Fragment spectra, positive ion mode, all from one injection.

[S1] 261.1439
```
72.0810(5) (C4H10N+ (loss of C7H11NO5))
81.0336(13) (C5H5O+ (loss of C6H16N2O4))
84.0445(10) (C4H6NO+ (loss of C7H15NO4))
84.0808(29) (C5H10N+ (loss of C6H11NO5))
85.0842(5)
86.0965(100) (C5H12N+ (loss of C6H9NO5))
97.0284(13) (C5H5O2+ (loss of C6H16N2O3))
102.0549(5) (C4H8NO2+ (loss of C7H13NO3))
129.1022(7) (C6H13N2O+ (loss of C5H8O4))
130.0498(10) (C5H8NO3+ (loss of C6H13NO2))
130.0863(9) (C6H12NO2+ (loss of C5H9NO3))
131.0577(6)
145.0731(5)
147.1127(4) (C6H15N2O2+ (loss of C5H6O3))
148.0604(21) (C5H10NO4+ (loss of C6H11NO))
180.0654(19) (C9H10NO3+ (loss of C2H11NO2))
216.0869(7) (C9H14NO5+ (loss of C2H7N))
216.1228(7) (C10H18NO4+ (loss of CH3NO))
226.0712(9)
244.0797(6)
244.1204(5)
261.1460(13) (precursor)
```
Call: [M+H]+ of C11H20N2O5; probably Leu-Glu, CC(C)CC(N)C(=O)NC(CCC(=O)O)C(=O)O or a near isomer. Class: Carboxylic acids and derivatives. tR 24 s.
Chance of each structure for C11H20N2O5 [M+H]+: Leu-Glu, CC(C)CC(N)C(=O)NC(CCC(=O)O)C(=O)O: 18%; Isoleucylglutamate, CCC(C)C(N)C(=O)NC(CCC(=O)O)C(=O)O: 4%; something else: 78%

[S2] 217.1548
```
70.0654(12) (C4H8N+ (loss of C6H13NO3))
71.0494(9) (C4H7O+ (loss of C6H14N2O2))
72.0810(24) (C4H10N+ (loss of C6H11NO3))
84.0809(100) (C5H10N+ (loss of C5H11NO3))
86.0600(6) (C4H8NO+ (loss of C6H13NO2))
86.0964(12) (C5H12N+ (loss of C5H9NO3))
98.0964(13) (C6H12N+ (loss of C4H9NO3))
100.0757(8) (C5H10NO+ (loss of C5H11NO2))
101.0597(10) (C5H9O2+ (loss of C5H12N2O))
116.0704(6) (C5H10NO2+ (loss of C5H11NO))
128.1070(15) (C7H14NO+ (loss of C3H7NO2))
129.1021(61) (C6H13N2O+ (loss of C4H8O2))
130.0862(43) (C6H12NO2+ (loss of C4H9NO))
142.1227(18) (C8H16NO+ (loss of C2H5NO2))
147.1127(23) (C6H15N2O2+ (loss of C4H6O))
154.0867(7) (C8H12NO2+ (loss of C2H9NO))
154.1226(24) (C9H16NO+ (loss of CH5NO2))
158.0816(6) (C7H12NO3+ (loss of C3H9N))
171.1490(12) (C9H19N2O+ (loss of CH2O2))
172.0967(7) (C8H14NO3+ (loss of C2H7N))
200.1280(39) (C10H18NO3+ (loss of NH3))
217.1550(37) (precursor)
```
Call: [M+H]+ of C10H20N2O3; best candidate, uncertain: Lys-C4:0, CCCC(=O)NC(CCCCN)C(=O)O. Class: Carboxylic acids and derivatives. tR 24 s.
Chance of each structure for C10H20N2O3 [M+H]+: Lys-C4:0, CCCC(=O)NC(CCCCN)C(=O)O: 55%; C4:0 N-Acyl Lysine, CCCC(=O)NCCCCC(N)C(=O)O: 4%; something else: 41%

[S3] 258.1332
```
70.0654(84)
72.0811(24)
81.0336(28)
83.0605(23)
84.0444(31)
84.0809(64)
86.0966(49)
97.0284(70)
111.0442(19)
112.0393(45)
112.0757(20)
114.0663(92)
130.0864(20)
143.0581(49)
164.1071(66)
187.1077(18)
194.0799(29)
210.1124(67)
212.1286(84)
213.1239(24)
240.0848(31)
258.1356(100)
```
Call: Losses from the precursor: CH2O2 to 212.1286, C6H10O4 to 112.0757. Fragments with one fitting formula: 164.1071 C10H14NO+, 130.0864 C6H12NO2+, 114.0663 C4H8N3O+, 112.0757 C6H10NO+, 112.0393 C5H6NO2+, 111.0442 C6H7O2+, 97.0284 C5H5O2+, 86.0966 C5H12N+, 84.0809 C5H10N+, 84.0444 C4H6NO+, 83.0605 C4H7N2+, 81.0336 C5H5O+, 72.0811 C4H10N+, 70.0654 C4H8N+. Possible markers: 86.0966 (leucine or isoleucine immonium), 84.0809 (lysine or pipecolate immonium), 84.0444 (glutamate or glutamine fragment). tR 25 s.

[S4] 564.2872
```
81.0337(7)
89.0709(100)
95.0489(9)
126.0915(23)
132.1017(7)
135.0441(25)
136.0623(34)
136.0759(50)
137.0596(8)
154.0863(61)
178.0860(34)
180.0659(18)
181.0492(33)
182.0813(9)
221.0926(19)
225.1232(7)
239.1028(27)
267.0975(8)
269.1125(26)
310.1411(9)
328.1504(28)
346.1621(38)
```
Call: Fragments with one fitting formula: 154.0863 C8H12NO2+, 136.0759 C8H10NO+, 132.1017 C6H14NO2+, 126.0915 C7H12NO+, 95.0489 C6H7O+, 89.0709 C3H9N2O+, 81.0337 C5H5O+. Possible markers: 136.0759 (tyrosine immonium). Tentative formulas, best first: C23H42N5O11+ (100% of fragment height). tR 26 s.

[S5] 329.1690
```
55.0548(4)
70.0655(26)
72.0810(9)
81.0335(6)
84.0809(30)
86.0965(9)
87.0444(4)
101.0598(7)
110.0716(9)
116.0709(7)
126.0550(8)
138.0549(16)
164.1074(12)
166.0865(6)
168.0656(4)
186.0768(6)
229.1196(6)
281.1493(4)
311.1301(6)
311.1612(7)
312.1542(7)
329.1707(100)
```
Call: Fragments with one fitting formula: 168.0656 C8H10NO3+, 166.0865 C9H12NO2+, 164.1074 C10H14NO+, 138.0549 C7H8NO2+, 126.0550 C6H8NO2+, 116.0709 C5H10NO2+, 101.0598 C5H9O2+, 87.0444 C4H7O2+, 86.0965 C5H12N+, 84.0809 C5H10N+, 81.0335 C5H5O+, 72.0810 C4H10N+, 70.0655 C4H8N+, 55.0548 C4H7+. Possible markers: 86.0965 (leucine or isoleucine immonium), 84.0809 (lysine or pipecolate immonium), 70.0655 (proline immonium). Tentative formulas, best first: C15H25N2O6+ (82% of fragment height). tR 28 s.

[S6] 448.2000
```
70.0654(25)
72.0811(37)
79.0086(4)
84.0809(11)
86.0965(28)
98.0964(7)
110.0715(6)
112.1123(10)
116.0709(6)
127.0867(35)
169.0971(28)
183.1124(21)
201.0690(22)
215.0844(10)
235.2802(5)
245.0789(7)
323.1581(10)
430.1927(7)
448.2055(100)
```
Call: Fragments with one fitting formula: 169.0971 C8H13N2O2+, 127.0867 C6H11N2O+, 116.0709 C5H10NO2+, 112.1123 C7H14N+, 110.0715 C5H8N3+, 98.0964 C6H12N+, 86.0965 C5H12N+, 84.0809 C5H10N+, 72.0811 C4H10N+, 70.0654 C4H8N+. Possible markers: 110.0715 (histidine immonium), 86.0965 (leucine or isoleucine immonium), 84.0809 (lysine or pipecolate immonium). Tentative formulas, best first: C21H30N5O4S+ (93% of fragment height). tR 33 s.

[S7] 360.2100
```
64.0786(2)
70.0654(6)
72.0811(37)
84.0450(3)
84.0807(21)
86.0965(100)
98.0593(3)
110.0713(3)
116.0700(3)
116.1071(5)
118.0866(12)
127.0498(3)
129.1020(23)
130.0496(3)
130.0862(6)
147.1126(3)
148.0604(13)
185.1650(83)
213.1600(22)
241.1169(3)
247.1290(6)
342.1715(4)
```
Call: Fragments with one fitting formula: 148.0604 C5H10NO4+, 130.0862 C6H12NO2+, 129.1020 C6H13N2O+, 118.0866 C5H12NO2+, 86.0965 C5H12N+, 84.0807 C5H10N+, 72.0811 C4H10N+, 70.0654 C4H8N+. Possible markers: 86.0965 (leucine or isoleucine immonium), 84.0807 (lysine or pipecolate immonium). Tentative formulas, best first: C20H30N3OS+ (61% of fragment height). tR 35 s.

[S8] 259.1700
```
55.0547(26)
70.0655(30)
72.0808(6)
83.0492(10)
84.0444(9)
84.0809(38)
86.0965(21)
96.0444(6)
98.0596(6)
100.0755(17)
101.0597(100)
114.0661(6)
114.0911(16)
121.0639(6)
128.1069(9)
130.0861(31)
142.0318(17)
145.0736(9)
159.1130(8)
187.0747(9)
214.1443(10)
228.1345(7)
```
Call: Fragments with one fitting formula: 101.0597 C5H9O2+, 86.0965 C5H12N+, 84.0809 C5H10N+, 83.0492 C5H7O+, 72.0808 C4H10N+, 70.0655 C4H8N+, 55.0547 C4H7+. Possible markers: 86.0965 (leucine or isoleucine immonium), 84.0809 (lysine or pipecolate immonium), 70.0655 (proline immonium). tR 37 s.

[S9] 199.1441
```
70.0655(11) (C4H8N+ (loss of C6H11NO2))
72.0811(9) (C4H10N+ (loss of C6H9NO2))
74.0967(8) (C4H12N+ (loss of C6H7NO2))
82.0652(6) (C5H8N+ (loss of C5H11NO2))
84.0445(2) (C4H6NO+ (loss of C6H13NO))
84.0808(6) (C5H10N+ (loss of C5H9NO2))
86.0964(6) (C5H12N+ (loss of C5H7NO2))
94.0652(5) (C6H8N+ (loss of C4H11NO2))
97.0104(3)
98.0600(2) (C5H8NO+ (loss of C5H11NO))
100.0758(2) (C5H10NO+ (loss of C5H9NO))
110.0600(2) (C6H8NO+ (loss of C4H11NO))
128.0704(1) (C6H10NO2+ (loss of C4H9N))
129.1022(2) (C6H13N2O+ (loss of C4H6O))
130.0858(2) (C6H12NO2+ (loss of C4H7N))
136.0755(3) (C8H10NO+ (loss of C2H9NO))
140.0702(2) (C7H10NO2+ (loss of C3H9N))
154.0496(2)
154.0863(16) (C8H12NO2+ (loss of C2H7N))
156.1022(9) (C8H14NO2+ (loss of C2H5N))
182.0805(5)
199.1440(100) (precursor)
```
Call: Ion formula probably C10H19N2O2+. tR 39 s.

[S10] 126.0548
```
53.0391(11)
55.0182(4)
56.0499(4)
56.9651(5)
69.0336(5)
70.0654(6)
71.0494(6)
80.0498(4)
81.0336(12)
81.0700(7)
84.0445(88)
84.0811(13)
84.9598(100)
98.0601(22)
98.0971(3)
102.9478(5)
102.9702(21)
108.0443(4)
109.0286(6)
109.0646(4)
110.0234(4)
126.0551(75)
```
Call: Ion formula probably C6H8NO2+. tR 41 s.

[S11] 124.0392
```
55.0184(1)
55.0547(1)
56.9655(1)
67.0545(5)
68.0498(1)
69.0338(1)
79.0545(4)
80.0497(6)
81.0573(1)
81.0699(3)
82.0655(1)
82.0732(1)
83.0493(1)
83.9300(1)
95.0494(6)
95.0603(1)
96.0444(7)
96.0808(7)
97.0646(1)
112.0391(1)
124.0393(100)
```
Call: Likely formula C6H5NO2 ([M+H]+, ion C6H6NO2+). tR 46 s.

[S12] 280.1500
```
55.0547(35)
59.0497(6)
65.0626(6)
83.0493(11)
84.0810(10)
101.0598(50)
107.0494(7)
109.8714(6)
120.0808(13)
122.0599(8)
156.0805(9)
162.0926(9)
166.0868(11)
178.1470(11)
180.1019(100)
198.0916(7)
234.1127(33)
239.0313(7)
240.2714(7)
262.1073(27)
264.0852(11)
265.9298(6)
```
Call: Fragments with one fitting formula: 107.0494 C7H7O+, 101.0598 C5H9O2+, 84.0810 C5H10N+, 83.0493 C5H7O+, 59.0497 C3H7O+, 55.0547 C4H7+. tR 47 s.

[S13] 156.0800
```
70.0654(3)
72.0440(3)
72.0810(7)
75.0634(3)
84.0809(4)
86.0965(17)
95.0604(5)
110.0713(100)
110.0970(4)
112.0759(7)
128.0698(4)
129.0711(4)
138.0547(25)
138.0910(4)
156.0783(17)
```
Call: Not annotated. tR 51 s.

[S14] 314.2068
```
72.0808(4) (C4H10N+)
83.8658(4)
84.0809(28) (C5H10N+)
86.0966(8) (C5H12N+)
110.0719(5) (C5H8N3+)
112.1123(4) (C7H14N+)
114.0663(4) (C4H8N3O+)
123.0439(6) (C7H7O2+ (loss of C8H21N3O2))
156.0762(4) (C6H10N3O2+ (loss of C9H18O2))
168.0759(6) (C7H10N3O2+ (loss of C8H18O2))
185.1291(3) (C9H17N2O2+ (loss of C6H11NO2))
200.0926(7) (C9H14NO4+ (loss of C6H14N2))
201.1237(4) (C9H17N2O3+ (loss of C6H11NO))
214.0813(8) (C8H12N3O4+ (loss of C7H16))
251.1757(7) (C14H23N2O2+ (loss of CH5NO2))
268.1660(9) (C13H22N3O3+ (loss of C2H6O))
269.1863(46) (C14H25N2O3+ (loss of CH3NO))
314.2067(100) (precursor)
```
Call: Ion formula probably C15H28N3O4+. This scan alone may not settle the call. tR 52 s.

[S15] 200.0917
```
70.0656(4)
72.0811(12) (C4H10N+ (loss of C5H4O4))
74.0966(9)
82.0652(3)
84.0810(3)
86.0967(12) (C5H12N+ (loss of C4H2O4))
100.0758(3)
114.0662(100)
126.0912(23) (C7H12NO+ (loss of C2H2O3))
154.0862(73) (C8H12NO2+ (loss of CH2O2))
200.0915(11) (precursor)
```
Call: The ion is C9H14NO4+. tR 54 s.
Chance of each structure for C9H13NO4 [M+H]+: 1-(2-oxopropanoyl)piperidine-2-carboxylic acid, CC(=O)C(=O)N1CCCCC1C(=O)O: 14%; something else: 86%

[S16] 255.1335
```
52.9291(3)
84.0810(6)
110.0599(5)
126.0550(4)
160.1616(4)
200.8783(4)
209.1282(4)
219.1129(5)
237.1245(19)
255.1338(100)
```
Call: The ion is C12H19N2O4+. tR 57 s.

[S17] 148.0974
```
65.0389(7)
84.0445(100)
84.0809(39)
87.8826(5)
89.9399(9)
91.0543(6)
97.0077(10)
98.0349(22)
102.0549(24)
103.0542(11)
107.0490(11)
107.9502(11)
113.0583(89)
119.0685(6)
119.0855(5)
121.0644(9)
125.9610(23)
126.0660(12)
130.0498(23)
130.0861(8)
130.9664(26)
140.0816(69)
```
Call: Ion formula probably C6H14NO3+. This scan alone may not settle the call. tR 57 s.

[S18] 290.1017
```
84.0807(11) (C5H10N+)
86.0966(15)
91.9096(8)
105.0700(32) (C8H9+ (loss of C7H7NO5))
123.0443(10) (C7H7O2+ (loss of C8H9NO3))
125.9116(8)
126.0549(27) (C6H8NO2+ (loss of C9H8O3))
144.1012(7)
178.8560(7)
201.9851(6)
204.0660(8) (C11H10NO3+ (loss of C4H6O2))
230.1389(8)
244.0970(16) (C14H14NO3+ (loss of CH2O2))
244.1186(9)
272.1487(26)
290.1012(100) (precursor)
```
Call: Ion formula probably C15H16NO5+. tR 59 s.

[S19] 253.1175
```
68.0962(16)
70.0975(16)
84.0811(24) (C5H10N+ (loss of C7H7NO4))
90.9617(16)
120.0804(21) (C8H10N+ (loss of C4H7NO4))
135.8778(23)
136.0758(37) (C8H10NO+ (loss of C4H7NO3))
166.0862(22) (C9H12NO2+ (loss of C3H5NO2))
180.8336(21)
207.1129(23) (C11H15N2O2+ (loss of CH2O2))
208.0973(22) (C11H14NO3+ (loss of CH3NO))
235.1081(26) (C12H15N2O3+ (loss of H2O))
235.1428(25)
236.0939(21)
253.1178(100) (precursor)
```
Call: Ion formula probably C12H17N2O4+. tR 63 s.

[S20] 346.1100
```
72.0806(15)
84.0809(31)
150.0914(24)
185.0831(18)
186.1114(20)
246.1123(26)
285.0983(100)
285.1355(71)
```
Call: Fragments with one fitting formula: 150.0914 C9H12NO+, 84.0809 C5H10N+, 72.0806 C4H10N+. Possible markers: 84.0809 (lysine or pipecolate immonium). tR 64 s.

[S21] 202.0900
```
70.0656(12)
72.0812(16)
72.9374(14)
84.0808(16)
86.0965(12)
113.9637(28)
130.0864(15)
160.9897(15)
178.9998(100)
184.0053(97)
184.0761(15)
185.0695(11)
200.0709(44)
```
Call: Ion formula probably C8H13N2O4+. The selected precursor is its M+1 isotope peak. tR 64 s.

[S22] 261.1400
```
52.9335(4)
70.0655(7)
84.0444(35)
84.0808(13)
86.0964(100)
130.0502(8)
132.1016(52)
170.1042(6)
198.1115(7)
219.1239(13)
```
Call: Fragments with one fitting formula: 132.1016 C6H14NO2+, 84.0808 C5H10N+, 70.0655 C4H8N+. tR 68 s.

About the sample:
Source: Mus musculus
MS platform: Q Exactive
Run details: strain: C57BL/6N; time: day 48; treatment: vehicle (borate-buffered saline); material: feces; social defeat: SHC; latitude and longitude as deposited: 40.10 N, 107.25 W; method: C18 reverse phase, positive mode, Q Exactive; setting: chronic disruption of rhythms
Project: ONR Primary - Stool
